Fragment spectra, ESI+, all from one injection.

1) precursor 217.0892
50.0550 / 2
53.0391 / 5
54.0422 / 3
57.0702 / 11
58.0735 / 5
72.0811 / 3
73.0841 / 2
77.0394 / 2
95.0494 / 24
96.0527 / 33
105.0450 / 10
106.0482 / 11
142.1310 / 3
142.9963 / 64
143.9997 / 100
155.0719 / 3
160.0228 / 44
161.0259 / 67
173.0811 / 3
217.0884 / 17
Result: Probably not a sample metabolite as such: magnesium adduct ion, MgC4H16N3O4Na+. It comes off at 7.2 min. Energy setting: 30.

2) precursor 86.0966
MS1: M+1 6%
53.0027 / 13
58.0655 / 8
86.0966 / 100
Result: The ion is C5H12N+. May be an in-source fragment. It comes off at 7.2 min. Energy setting: 30.

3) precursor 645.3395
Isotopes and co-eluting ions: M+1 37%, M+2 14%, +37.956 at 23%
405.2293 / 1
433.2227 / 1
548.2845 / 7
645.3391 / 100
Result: Tentatively CC(C)C(NC(=O)C1CCCN1)C(=O)NC(C(=O)NC(C(=O)N1CCCC1C(=O)N1CCCC1C(=O)O)C(C)C)C(C)C or a related isomer (C30H50N6O7, [M+K]+). Class: Polypeptides. Another ion of the same compound would help confirm this. It comes off at 7.2 min. Energy setting: 30.
Peak assignments: 405.2293: C23H33O6+ | 548.2845: C25H43KN5O6+ (C5H7NO lost) | 645.3391: C30H50KN6O7+ (precursor)

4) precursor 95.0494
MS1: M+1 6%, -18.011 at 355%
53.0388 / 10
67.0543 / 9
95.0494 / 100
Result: C6H7O+; most likely C6H6O as [M+H]+. No structure assigned. It comes off at 7.2 min. Energy setting: 30.
Peak assignments: 53.0388: C4H5+ (C2H2O lost) | 67.0543: C5H7+ (CO lost) | 95.0494: C6H7O+ (precursor)
Candidates for C6H6O [M+H]+, with the chance of each: Phenol, Oc1ccccc1, p=0.41 | bicyclo[2.2.0]hex-5-en-2-one, O=C1CC2C=CC12, p=0.04 | other, p=0.55

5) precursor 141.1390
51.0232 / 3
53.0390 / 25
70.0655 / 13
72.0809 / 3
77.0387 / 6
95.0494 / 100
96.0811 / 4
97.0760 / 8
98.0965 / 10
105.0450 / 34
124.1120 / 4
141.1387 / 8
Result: C8H17N2+; most likely C8H16N2 as [M+H]+. No structure assigned. Much of the strong signal is not assigned to this ion. The spectrum may be mixed. It comes off at 7.2 min. Energy setting: 30.

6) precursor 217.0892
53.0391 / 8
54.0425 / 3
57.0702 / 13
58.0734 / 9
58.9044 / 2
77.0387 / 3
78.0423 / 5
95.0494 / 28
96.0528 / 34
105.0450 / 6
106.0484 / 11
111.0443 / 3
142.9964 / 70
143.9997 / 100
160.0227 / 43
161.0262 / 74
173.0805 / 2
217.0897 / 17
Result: Probably not a sample metabolite as such: magnesium adduct ion, MgC4H16N3O4Na+. It comes off at 7.2 min. Energy setting: 30.

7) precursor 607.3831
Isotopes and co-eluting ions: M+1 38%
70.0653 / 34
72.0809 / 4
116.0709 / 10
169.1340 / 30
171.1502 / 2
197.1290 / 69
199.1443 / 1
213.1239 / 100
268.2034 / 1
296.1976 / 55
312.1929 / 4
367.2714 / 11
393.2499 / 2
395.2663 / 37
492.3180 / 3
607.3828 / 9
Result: Tentatively CC(C)C(NC(=O)C1CCCN1)C(=O)NC(C(=O)NC(C(=O)N1CCCC1C(=O)N1CCCC1C(=O)O)C(C)C)C(C)C or a related isomer (C30H50N6O7, [M+H]+). Class: Polypeptides. It comes off at 7.2 min. Energy setting: 30.
Peak assignments: 70.0653: C4H8N+ | 116.0709: C5H10NO2+ | 169.1340: C9H17N2O+ | 197.1290: C10H17N2O2+ | 213.1239: C10H17N2O3+ | 296.1976: C15H26N3O3+ | 367.2714: C19H35N4O3+ | 395.2663: C20H35N4O4+ | 607.3828: C30H51N6O7+ (precursor)
Candidates for C30H50N6O7 [M+H]+, with the chance of each: CC(C)C(NC(=O)C1CCCN1)C(=O)NC(C(=O)NC(C(=O)N1CCCC1C(=O)N1CCCC1C(=O)O)C(C)C)C(C)C, p=0.62 | other, p=0.38

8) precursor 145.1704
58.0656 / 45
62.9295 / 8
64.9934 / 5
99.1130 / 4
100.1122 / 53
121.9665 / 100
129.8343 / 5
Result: C8H21N2+; most likely C8H20N2 as [M+H]+. No structure assigned. Much of the strong signal is not assigned to this ion. The spectrum may be mixed. It comes off at 7.2 min. Energy setting: 30.

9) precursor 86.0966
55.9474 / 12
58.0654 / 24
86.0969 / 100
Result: The ion is C5H12N+. A better scan would help confirm this. It comes off at 7.2 min. Energy setting: 30.
Peak assignments: 58.0654: C3H8N+ (C2H4 lost) | 86.0969: C5H12N+ (precursor)
Candidates for C5H11N [M+H]+, with the chance of each: 2-ethyl-2-methylaziridine, CCC1(C)CN1, p=0.05 | 2-ethyl-3-methylaziridine, CCC1NC1C, p=0.04 | 2-ethyl-1-methylaziridine, CCC1CN1C, p=0.03 | other, p=0.88

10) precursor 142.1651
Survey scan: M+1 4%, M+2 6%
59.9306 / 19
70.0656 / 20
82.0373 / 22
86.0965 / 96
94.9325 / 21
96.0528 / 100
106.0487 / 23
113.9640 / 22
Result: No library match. Formula: undetermined. It comes off at 7.2 min. Energy setting: 30.

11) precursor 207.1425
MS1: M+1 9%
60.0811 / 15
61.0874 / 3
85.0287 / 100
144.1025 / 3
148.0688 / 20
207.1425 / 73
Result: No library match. Formula: undetermined. Precursor loses C3H9N to 148.0688. It comes off at 7.2 min. Energy setting: 30.

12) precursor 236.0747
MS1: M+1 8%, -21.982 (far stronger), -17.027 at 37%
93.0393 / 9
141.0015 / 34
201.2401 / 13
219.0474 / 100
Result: Best ion formula, uncertain: C12H14NO2S+. It comes off at 7.3 min. Energy setting: 30.
Peak assignments: 141.0015: C6H5O2S+ (C6H9N lost) | 219.0474: C12H11O2S+ (NH3 lost)

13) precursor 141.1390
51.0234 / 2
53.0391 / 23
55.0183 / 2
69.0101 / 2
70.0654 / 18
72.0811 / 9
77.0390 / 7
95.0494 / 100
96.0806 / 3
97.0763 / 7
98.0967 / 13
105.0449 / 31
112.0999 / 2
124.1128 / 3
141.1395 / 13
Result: C8H17N2+; most likely C8H16N2 as [M+H]+. No structure assigned. Much of the strong signal is not assigned to this ion. The spectrum may be mixed. It comes off at 7.3 min. Energy setting: 30.

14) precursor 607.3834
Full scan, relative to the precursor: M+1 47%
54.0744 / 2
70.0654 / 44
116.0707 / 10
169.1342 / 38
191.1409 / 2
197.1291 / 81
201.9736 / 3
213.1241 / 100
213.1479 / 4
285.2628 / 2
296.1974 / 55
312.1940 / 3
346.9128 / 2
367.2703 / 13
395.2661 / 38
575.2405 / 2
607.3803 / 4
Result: Tentatively CC(C)C(NC(=O)C1CCCN1)C(=O)NC(C(=O)NC(C(=O)N1CCCC1C(=O)N1CCCC1C(=O)O)C(C)C)C(C)C or a related isomer (C30H50N6O7, [M+H]+). It comes off at 7.3 min. Energy setting: 30.
Peak assignments: 70.0654: C4H8N+ | 116.0707: C5H10NO2+ | 169.1342: C9H17N2O+ | 197.1291: C10H17N2O2+ | 213.1241: C10H17N2O3+ | 296.1974: C15H26N3O3+ | 395.2661: C20H35N4O4+ | 607.3803: C30H51N6O7+ (precursor)
Candidates for C30H50N6O7 [M+H]+, with the chance of each: CC(C)C(NC(=O)C1CCCN1)C(=O)NC(C(=O)NC(C(=O)N1CCCC1C(=O)N1CCCC1C(=O)O)C(C)C)C(C)C, p=0.62 | other, p=0.38

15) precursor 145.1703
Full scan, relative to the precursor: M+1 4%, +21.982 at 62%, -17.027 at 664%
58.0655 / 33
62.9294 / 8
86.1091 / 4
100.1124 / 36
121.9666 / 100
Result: C8H21N2+; most likely C8H20N2 as [M+H]+. No structure assigned. Much of the strong signal is not assigned to this ion. It comes off at 7.3 min. Energy setting: 30.

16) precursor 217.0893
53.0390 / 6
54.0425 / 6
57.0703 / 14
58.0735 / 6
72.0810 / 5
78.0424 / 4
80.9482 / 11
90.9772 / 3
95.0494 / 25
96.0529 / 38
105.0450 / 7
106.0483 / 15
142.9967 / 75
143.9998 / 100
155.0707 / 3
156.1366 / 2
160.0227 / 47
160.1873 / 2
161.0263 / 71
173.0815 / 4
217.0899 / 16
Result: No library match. Formula: undetermined. Precursor loses C4H8 to 161.0263. By mass alone: 95.0494 C6H7O+, 57.0703 C4H9+, 53.0390 C4H5+. It comes off at 7.3 min. Energy setting: 30.

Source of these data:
Sample origin: Homo sapiens
Mass spectrometer: Thermo Q Exactive Plus Orbitrap
Sample metadata: time: time point 20; method: HILIC, positive mode; material: jejunum lumen supernatant; factor: Time point 20
Study: Metabolomics Analysis of Time-Series Gastrointestinal Lumen Samples
